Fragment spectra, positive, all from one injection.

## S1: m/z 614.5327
531.2706 100
601.4754 39
299.2570 38 C18H35O3+
317.2682 38 C18H37O4+
579.4958 28 C36H67O5+ (loss of H2O + NH3)
281.2458 27 C18H33O2+
597.5054 16 C36H69O6+ (loss of NH3)
263.2369 13 C18H31O+
561.4855 10 C36H65O4+ (loss of 2 H2O + NH3)
614.5297 9 precursor
245.2259 7 C18H29+
411.1783 6
397.1988 6
263.1268 4
175.1489 2
307.1175 2
554.2571 2
Result: Ion formula probably C36H72NO6+. RT = 184 s

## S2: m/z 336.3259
336.3250 100 precursor
319.2993 59 C22H39O+ (loss of NH3)
301.2884 17 C22H37+ (loss of H2O + NH3)
135.1168 7 C10H15+
55.0566 4
147.1173 4 C11H15+
133.1009 4 C10H13+
69.0713 4
149.1312 4
261.1089 3
175.1473 3 C13H19+
123.1176 3 C9H15+
161.1332 3 C12H17+
163.1481 3 C12H19+
67.0559 3
142.1221 3 C8H16NO+
95.0869 3
81.0710 3 C6H9+
Result: Ion formula probably C22H42NO+. RT = 232 s

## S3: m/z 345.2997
327.2892 100 C20H39O3+ (loss of H2O)
253.2515 30 C17H33O+ (loss of C3H8O3)
328.0805 23
345.3009 19 precursor
57.0732 11
199.0239 8
71.0893 7
137.1316 6 C10H17+
123.1178 5 C9H15+
153.0657 5
235.2422 5 C17H31+
67.0565 4
271.2628 4
233.0354 4
313.3110 3
95.0853 3
328.2048 3
262.9830 3
Result: A weak lead: MG 17:0, C20H40O4, [M+H]+. RT = 198 s

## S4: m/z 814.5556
814.5542 100 precursor
796.5453 93 C44H79NO9P+ (loss of H2O)
778.5320 68
184.0726 50 C5H15NO4P+
455.3322 31
646.4029 14
414.2672 6
Result: Ion formula probably C44H81NO10P+. Class: Glycerophospholipids. RT = 205 s

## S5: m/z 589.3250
531.2711 100 C33H39O6+ (loss of C2H6N2)
59.0630 56
589.3244 36 precursor
576.3290 27
397.2008 11 C24H29O5+
263.1258 9 C10H19N2O6+
539.2555 8
538.3829 7
584.3102 7
411.1770 5
159.0804 3
307.1154 3
510.3986 2
Result: Ion formula probably C35H45N2O6+. This ion alone may not settle the call. RT = 178 s

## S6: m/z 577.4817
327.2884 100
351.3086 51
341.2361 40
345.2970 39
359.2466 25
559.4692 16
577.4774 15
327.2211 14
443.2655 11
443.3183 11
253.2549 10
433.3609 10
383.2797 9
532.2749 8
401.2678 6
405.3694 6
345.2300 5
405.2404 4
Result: Ion formula probably C36H65O5+. A better scan would help confirm this. RT = 191 s

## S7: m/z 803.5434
413.2645 100 C24H38NaO4+
391.2816 66
780.5442 33
381.2957 27 C21H42NaO4+
149.0227 23 C8H5O3+
803.5359 22 precursor
436.3377 18
184.0725 17 C9H12O4+•
798.5592 17
341.3029 12 C21H41O3+
167.0332 10 C8H7O4+
279.1580 10
771.5681 9
359.3180 6 C21H43O4+
298.3109 6
449.3388 4
365.3212 4 C27H41+
457.2838 4
Result: Ion formula probably C48H76NaO8+. RT = 225 s

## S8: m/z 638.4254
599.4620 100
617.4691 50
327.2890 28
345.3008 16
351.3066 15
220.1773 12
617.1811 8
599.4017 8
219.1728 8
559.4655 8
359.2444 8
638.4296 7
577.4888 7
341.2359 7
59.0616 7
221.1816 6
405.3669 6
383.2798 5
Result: Ion formula probably C36H56N5O5+. This ion alone may not settle the call. Some main peaks are unassigned, so the spectrum may be mixed. RT = 192 s

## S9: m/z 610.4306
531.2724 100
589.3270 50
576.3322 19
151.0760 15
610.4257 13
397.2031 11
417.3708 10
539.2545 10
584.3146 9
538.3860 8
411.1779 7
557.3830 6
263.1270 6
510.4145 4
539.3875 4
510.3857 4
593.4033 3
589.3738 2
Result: Ion formula probably C34H60NO8+. A better scan would help confirm this. Some main peaks are unassigned, so the spectrum may be mixed. RT = 179 s

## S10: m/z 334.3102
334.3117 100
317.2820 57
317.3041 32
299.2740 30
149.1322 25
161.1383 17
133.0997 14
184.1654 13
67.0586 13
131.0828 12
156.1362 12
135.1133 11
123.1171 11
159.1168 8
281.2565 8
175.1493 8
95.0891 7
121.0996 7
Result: Composition C22H40NO+; not identified further. RT = 203 s

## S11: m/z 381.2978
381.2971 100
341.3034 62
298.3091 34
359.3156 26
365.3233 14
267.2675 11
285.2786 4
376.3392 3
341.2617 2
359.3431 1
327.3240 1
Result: Composition C21H42NaO4+; not identified further. This ion alone may not settle the call. RT = 224 s

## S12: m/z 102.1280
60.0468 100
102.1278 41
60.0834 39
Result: Ion formula probably C6H16N+. Some main peaks are unassigned, so the spectrum may be mixed. RT = 210 s

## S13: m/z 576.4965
401.3411 100 C27H45O2+
383.3295 22
559.4679 20
576.4907 12
279.2304 10 C18H31O2+
531.2736 7
365.3221 6
119.0854 5 C9H11+
177.1275 4 C12H17O+
397.2014 2
133.0643 2
Result: Ion C36H66NO4+, likely [M+NH4]+ of C36H62O4; structure open. A better scan would help confirm this. RT = 226 s

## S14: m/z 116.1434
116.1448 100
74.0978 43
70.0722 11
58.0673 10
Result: Composition C7H18N+; not identified further. A better scan would help confirm this. RT = 210 s

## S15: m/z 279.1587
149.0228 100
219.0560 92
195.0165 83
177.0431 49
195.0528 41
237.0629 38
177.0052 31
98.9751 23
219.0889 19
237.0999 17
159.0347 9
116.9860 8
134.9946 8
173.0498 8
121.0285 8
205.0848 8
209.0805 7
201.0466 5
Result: Ion C16H23O4+, likely [M+H]+ of C16H22O4; structure open. Some main peaks are unassigned, so the spectrum may be mixed. RT = 237 s

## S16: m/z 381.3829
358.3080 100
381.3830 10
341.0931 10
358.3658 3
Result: Composition C24H49N2O+; not identified further. A better scan would help confirm this. Some main peaks are unassigned, so the spectrum may be mixed. RT = 235 s

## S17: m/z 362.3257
327.2891 100 C20H39O3+ (loss of H2O + NH3)
351.3073 81
345.2991 52 C20H41O4+ (loss of NH3)
253.2508 27 C17H33O+
57.0722 10
271.2620 7 C17H35O2+ (loss of C3H9NO2)
71.0874 6
362.3256 6 precursor
81.0708 4
123.1175 4
95.0865 3
235.2400 3
85.1029 3
83.0865 3
67.0563 2
109.1011 2
327.0734 2
341.2363 2
Result: Probably MG 17:0, C20H40O4, as [M+NH4]+. RT = 190 s

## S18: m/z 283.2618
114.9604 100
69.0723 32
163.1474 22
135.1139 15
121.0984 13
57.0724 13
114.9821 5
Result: Composition C18H35O2+; not identified further. A better scan would help confirm this. Some main peaks are unassigned, so the spectrum may be mixed. RT = 187 s

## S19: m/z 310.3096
310.3111 100 precursor
293.2837 16 C20H37O+ (loss of NH3)
275.2735 11 C20H35+ (loss of H2O + NH3)
135.1172 8 C10H15+
293.1743 6
149.1316 5 C11H17+
57.0721 4
55.0577 4
114.0901 4
128.1080 3 C7H14NO+
156.1372 3
163.1495 3
69.0718 3
121.1036 2
240.2305 2
237.1134 2
83.0867 2 C6H11+
142.1234 2 C8H16NO+
Result: Probably FA 20:1 amide, C20H39NO, as [M+H]+. RT = 217 s

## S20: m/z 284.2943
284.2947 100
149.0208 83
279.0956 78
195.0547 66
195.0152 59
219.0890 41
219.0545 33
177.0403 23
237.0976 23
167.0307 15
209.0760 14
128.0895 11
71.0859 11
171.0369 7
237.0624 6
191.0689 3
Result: Composition C18H38NO+; not identified further. Some main peaks are unassigned, so the spectrum may be mixed. RT = 211 s

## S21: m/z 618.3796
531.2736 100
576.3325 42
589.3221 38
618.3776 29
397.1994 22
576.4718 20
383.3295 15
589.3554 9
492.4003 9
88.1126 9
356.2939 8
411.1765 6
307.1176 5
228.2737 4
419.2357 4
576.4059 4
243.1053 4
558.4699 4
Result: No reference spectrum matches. Formula: undetermined. Mass differences fit C3H6 to 576.3325. By mass alone: 88.1126 C5H14N+. RT = 215 s

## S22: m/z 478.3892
88.1127 100 C5H14N+
413.2650 86
391.2769 45
149.0225 44 C8H5O3+
436.3400 22 C26H46NO4+ (loss of C3H6)
478.3880 14 precursor
449.3290 13
167.0320 9
279.1595 9 C16H23O4+
209.0775 8
301.1411 8
191.0663 6
284.3000 5
279.0900 3
429.2404 2
219.0565 2
Result: Ion formula probably C29H52NO4+. A better scan would help confirm this. RT = 212 s

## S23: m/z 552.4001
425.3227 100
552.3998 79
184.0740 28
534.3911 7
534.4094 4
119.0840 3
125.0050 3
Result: Composition C28H59NO7P+; not identified further. A better scan would help confirm this. RT = 208 s

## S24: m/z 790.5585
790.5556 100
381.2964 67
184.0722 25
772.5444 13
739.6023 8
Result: Ion formula probably C42H81NO10P+. A better scan would help confirm this. RT = 223 s

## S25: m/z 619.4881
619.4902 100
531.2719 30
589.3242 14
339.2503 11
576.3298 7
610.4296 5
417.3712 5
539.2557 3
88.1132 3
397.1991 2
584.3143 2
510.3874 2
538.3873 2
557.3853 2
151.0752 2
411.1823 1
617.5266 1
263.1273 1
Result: Composition C36H68NaO6+; not identified further. This ion alone may not settle the call. RT = 179 s

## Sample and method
Species: Homo sapiens
Sample metadata: material: plasma
Data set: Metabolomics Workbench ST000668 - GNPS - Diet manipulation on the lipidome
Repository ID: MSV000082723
